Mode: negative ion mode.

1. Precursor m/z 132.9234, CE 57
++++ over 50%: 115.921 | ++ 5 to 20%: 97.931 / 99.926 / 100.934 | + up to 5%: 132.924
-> Likely inorganic or metal-containing ion. A better scan would help confirm this. Confidence 0.78. Observed at 413 s.

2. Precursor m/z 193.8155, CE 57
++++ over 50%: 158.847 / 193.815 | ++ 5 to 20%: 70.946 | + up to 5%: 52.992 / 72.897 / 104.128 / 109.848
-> Likely inorganic or metal-containing ion. Confidence 0.65. Observed at 403 s.

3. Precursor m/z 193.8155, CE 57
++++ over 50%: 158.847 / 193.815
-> Likely inorganic or metal-containing ion. Confidence 0.65. Observed at 417 s.

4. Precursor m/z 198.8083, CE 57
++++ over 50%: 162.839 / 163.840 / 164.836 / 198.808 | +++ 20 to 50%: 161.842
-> Likely inorganic or metal-containing ion. Confidence 0.80. Observed at 419 s.

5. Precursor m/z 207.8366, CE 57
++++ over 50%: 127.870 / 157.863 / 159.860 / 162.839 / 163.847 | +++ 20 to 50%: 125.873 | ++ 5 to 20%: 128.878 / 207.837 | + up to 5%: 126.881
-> Likely inorganic or metal-containing ion. Confidence 0.80. Observed at 418 s.

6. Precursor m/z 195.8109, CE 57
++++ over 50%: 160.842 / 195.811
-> Likely inorganic or metal-containing ion. A better scan would help confirm this. Confidence 0.78. Observed at 406 s.

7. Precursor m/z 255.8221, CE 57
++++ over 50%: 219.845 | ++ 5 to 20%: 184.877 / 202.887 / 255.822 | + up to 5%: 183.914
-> Likely inorganic or metal-containing ion. Confidence 0.80. Observed at 416 s.

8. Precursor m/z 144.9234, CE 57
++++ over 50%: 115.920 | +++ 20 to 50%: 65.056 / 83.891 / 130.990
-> Likely inorganic or metal-containing ion. Confidence 0.65. The spectrum may be mixed. Observed at 414 s.

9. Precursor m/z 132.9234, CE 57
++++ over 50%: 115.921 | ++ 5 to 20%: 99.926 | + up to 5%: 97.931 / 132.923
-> Likely inorganic or metal-containing ion. A better scan would help confirm this. Confidence 0.78. Observed at 408 s.

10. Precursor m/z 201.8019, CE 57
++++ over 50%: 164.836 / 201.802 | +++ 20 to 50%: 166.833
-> Likely inorganic or metal-containing ion. Confidence 0.65. Observed at 406 s.

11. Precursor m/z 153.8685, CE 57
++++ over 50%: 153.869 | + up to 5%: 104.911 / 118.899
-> Likely inorganic or metal-containing ion. Confidence 0.80. Observed at 404 s.

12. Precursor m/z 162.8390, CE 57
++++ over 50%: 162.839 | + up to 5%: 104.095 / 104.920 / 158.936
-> Likely inorganic or metal-containing ion. A better scan would help confirm this. Confidence 0.78. Observed at 415 s.

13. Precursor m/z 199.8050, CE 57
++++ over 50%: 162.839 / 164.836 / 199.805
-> Likely inorganic or metal-containing ion. A better scan would help confirm this. Confidence 0.78. Observed at 411 s.

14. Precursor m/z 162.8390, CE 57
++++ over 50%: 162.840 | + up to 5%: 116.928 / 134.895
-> Likely inorganic or metal-containing ion. A better scan would help confirm this. Confidence 0.78. Observed at 419 s.

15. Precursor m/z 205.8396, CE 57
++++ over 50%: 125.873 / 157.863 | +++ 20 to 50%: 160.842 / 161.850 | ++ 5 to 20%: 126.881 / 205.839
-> Likely inorganic or metal-containing ion. Confidence 0.80. Observed at 418 s.

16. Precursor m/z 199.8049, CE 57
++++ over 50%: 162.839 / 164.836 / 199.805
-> Likely inorganic or metal-containing ion. A better scan would help confirm this. Confidence 0.78. Observed at 416 s.

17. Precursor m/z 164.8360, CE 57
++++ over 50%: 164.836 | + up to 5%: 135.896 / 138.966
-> Likely inorganic or metal-containing ion. A better scan would help confirm this. Confidence 0.78. Observed at 410 s.

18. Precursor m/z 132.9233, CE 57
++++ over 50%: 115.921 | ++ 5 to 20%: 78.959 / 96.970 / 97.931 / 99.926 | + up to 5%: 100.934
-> Likely inorganic or metal-containing ion. Confidence 0.80. The spectrum may be mixed. Observed at 403 s.

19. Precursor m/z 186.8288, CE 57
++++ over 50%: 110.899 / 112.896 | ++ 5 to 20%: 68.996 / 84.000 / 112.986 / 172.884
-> Likely inorganic or metal-containing ion. Confidence 0.80. Observed at 416 s.

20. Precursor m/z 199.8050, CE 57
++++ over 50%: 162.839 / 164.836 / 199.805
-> Likely inorganic or metal-containing ion. A better scan would help confirm this. Confidence 0.78. Observed at 420 s.

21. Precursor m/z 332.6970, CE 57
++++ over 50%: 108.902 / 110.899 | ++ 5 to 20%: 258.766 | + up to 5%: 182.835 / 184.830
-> Likely inorganic or metal-containing ion. Confidence 0.80. Observed at 419 s.

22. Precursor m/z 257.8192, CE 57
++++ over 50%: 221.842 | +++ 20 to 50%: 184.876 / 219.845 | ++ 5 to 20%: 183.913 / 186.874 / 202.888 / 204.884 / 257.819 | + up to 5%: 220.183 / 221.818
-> Likely inorganic or metal-containing ion. Confidence 0.80. Observed at 407 s.

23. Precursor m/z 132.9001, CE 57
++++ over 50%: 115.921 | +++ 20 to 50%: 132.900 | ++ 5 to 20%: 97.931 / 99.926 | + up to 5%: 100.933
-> Likely inorganic or metal-containing ion. Confidence 0.80. The spectrum may be mixed. Observed at 405 s.

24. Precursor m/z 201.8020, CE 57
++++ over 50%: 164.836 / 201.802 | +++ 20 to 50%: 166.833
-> Likely inorganic or metal-containing ion. Confidence 0.65. Observed at 416 s.

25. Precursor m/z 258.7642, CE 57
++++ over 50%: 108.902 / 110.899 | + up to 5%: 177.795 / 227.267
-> Likely inorganic or metal-containing ion. A better scan would help confirm this. Confidence 0.78. Observed at 412 s.

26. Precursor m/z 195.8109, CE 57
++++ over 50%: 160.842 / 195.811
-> Likely inorganic or metal-containing ion. A better scan would help confirm this. Confidence 0.78. Observed at 415 s.

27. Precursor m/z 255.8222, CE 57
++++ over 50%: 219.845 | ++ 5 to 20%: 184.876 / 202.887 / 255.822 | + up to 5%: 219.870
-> Likely inorganic or metal-containing ion. Confidence 0.80. Observed at 407 s.

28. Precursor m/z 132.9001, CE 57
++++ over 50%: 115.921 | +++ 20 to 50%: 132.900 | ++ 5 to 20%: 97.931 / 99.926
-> Likely inorganic or metal-containing ion. Confidence 0.80. The spectrum may be mixed. Observed at 410 s.

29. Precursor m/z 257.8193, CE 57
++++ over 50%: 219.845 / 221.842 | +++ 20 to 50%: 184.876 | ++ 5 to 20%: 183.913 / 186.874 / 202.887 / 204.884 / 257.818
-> Likely inorganic or metal-containing ion. Confidence 0.80. Observed at 416 s.

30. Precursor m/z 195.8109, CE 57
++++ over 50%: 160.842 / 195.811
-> Likely inorganic or metal-containing ion. Confidence 0.80. Observed at 411 s.

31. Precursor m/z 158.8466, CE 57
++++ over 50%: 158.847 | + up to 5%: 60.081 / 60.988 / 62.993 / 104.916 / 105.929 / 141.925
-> Likely inorganic or metal-containing ion. Confidence 0.65. Observed at 403 s.

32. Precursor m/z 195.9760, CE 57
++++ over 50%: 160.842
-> Likely inorganic or metal-containing ion. A better scan would help confirm this. Confidence 0.78. The spectrum may be mixed. Observed at 408 s.

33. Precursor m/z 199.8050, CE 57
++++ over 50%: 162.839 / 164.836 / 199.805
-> Likely inorganic or metal-containing ion. A better scan would help confirm this. Confidence 0.78. Observed at 406 s.

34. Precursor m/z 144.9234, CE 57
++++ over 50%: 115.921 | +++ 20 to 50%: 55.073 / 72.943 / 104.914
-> Likely inorganic or metal-containing ion. Confidence 0.65. Observed at 404 s.

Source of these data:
Organism: Homo sapiens; Rickettsia parkeri
Acquired on: Thermo Q Exactive HF hybrid Orbitrap
Sample metadata: treatment: Rickettsia parkeri infection; time: 4 days; material: A549 cells; strain: A549; genotype: Rickettsia parkeri & human
Dataset: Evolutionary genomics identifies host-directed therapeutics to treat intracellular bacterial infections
